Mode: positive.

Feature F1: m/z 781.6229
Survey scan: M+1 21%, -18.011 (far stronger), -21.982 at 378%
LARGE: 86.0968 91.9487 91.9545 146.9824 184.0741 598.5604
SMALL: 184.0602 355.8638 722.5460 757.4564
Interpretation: Probably SM 38:1;O2, C43H87N2O6P, as [M+Na]+. (p = 0.88). Observed at 791 s. Collision energy 27.5.
Peak assignments: m/z 86.0968 C5H12N+; m/z 146.9824 C2H5NaO4P+; m/z 722.5460 C40H78NNaO6P+ (C3H9N lost)

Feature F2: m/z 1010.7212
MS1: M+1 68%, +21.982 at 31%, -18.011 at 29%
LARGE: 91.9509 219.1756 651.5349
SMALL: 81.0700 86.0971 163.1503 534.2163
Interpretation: By mass alone: 86.0971 C5H12N+, 81.0700 C6H9+. Formula: undetermined. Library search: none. Observed at 797 s. Collision energy 27.5.

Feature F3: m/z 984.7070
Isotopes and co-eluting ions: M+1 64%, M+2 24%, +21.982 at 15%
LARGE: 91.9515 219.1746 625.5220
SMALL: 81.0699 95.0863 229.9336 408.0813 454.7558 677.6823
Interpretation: By mass alone: 95.0863 C7H11+, 81.0699 C6H9+. Formula: undetermined. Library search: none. Observed at 793 s. Collision energy 27.5.

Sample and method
Organism: Mus musculus
Mass spectrometer: Thermo Q Exactive Orbitrap
Treatment: dimethyl fumarate
Material: blood plasma
Medium: high-fat diet
Sample: diet: HFD; chromatography: Reversed phase; Thermo Acclaim C30 (150 x 2.1mm,3um); sample source: Plasma
Study: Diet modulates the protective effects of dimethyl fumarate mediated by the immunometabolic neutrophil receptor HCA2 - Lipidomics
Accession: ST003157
